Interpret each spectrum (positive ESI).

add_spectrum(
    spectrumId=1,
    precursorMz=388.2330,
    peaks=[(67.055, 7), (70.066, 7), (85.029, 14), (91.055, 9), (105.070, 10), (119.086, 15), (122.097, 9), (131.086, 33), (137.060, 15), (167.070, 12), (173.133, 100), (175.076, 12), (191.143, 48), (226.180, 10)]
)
Fragment formulas: 191.143 C13H19O+, 173.133 C13H17+, 137.060 C8H9O2+, 131.086 C10H11+. C19H34NO7+; most likely C19H30O7 as [M+NH4]+. No structure assigned. Energy setting: 27.5.
Candidates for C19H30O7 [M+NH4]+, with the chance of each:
- 22% 5-Megastigmen-7-yne-3,9-diol 3-glucoside, CC1=C(C#CC(C)O)C(C)(C)CC(OC2OC(CO)C(O)C(O)C2O)C1
- 6% CC1=CC(OC2OC(CO)C(O)C(O)C2O)CC(C)(C)C1=C=CC(C)O
- 72% other

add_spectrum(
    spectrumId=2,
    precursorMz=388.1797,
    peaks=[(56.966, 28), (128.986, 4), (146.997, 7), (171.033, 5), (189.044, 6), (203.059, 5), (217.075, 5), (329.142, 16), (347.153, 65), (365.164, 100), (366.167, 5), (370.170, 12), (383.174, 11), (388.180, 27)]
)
Probably not a sample metabolite as such: calcium adduct ion, CaC17H33N2O3Cl+. Energy setting: 27.5.

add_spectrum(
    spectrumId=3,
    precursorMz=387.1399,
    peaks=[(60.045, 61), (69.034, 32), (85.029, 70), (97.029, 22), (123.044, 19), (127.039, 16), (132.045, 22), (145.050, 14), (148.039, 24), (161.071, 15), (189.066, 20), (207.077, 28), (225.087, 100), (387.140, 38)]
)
Main product ions: 225.087 C10H13N2O4+, 207.077 C10H11N2O3+, 148.039 C8H6NO2+, 85.029 C4H5O2+, 69.034 C4H5O+, 60.045 C2H6NO+. Best ion formula, uncertain: C16H23N2O9+. Energy setting: 27.5.

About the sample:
Study organism: Macadamia ternifolia
MS platform: Q Exactive
Project: Reference metabolome of Macadamia ternifolia, several tissues, redundant spectra removed
